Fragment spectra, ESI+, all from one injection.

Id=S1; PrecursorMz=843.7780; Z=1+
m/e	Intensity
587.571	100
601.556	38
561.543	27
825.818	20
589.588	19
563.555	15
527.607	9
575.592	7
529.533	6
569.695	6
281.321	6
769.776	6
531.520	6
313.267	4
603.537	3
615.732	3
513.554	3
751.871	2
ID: Best ion formula, uncertain: C55H103O5+. This scan alone may not settle the call. RT 4280 s.

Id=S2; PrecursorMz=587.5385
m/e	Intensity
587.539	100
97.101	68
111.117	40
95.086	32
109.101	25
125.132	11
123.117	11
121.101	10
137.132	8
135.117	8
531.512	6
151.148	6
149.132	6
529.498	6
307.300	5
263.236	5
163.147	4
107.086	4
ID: Formula candidates: C39H71O3+ 0.71. The first would be C39H70O3 as [M+H]+. Under C39H71O3+: assigned ions: 531.512 C36H67O2+, 529.498 C36H65O2+, 307.300 C21H39O+, 263.236 C18H31O+, 163.147 C12H19+, 151.148 C11H19+, 149.132 C11H17+, 137.132 C10H17+, 135.117 C10H15+, 125.132 C9H17+, 123.117 C9H15+, 121.101 C9H13+, 111.117 C8H15+, 109.101 C8H13+, 107.086 C8H11+, 97.101 C7H13+, 95.086 C7H11+. RT 4279 s.

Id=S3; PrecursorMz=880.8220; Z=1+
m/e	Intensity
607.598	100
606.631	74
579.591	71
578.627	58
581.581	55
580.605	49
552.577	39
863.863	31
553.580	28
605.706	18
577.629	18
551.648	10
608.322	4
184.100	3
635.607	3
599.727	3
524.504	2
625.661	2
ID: Best ion formula, uncertain: C55H108NO6+. The selected precursor is its M+2 isotope peak. RT 4279 s.

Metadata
Organism: Homo sapiens
Mass spectrometer: LTQ Orbitrap Velos
Sample metadata: time: 36 h; strain: Calu-3; extract: MPLEx chloroform/methanol, organic phase (lipids); method: lipidomics LC-MS/MS, positive mode, C18 column, LTQ Orbitrap Velos; material: cultured lung cells, lipid extract; treatment: mock infection
Dataset: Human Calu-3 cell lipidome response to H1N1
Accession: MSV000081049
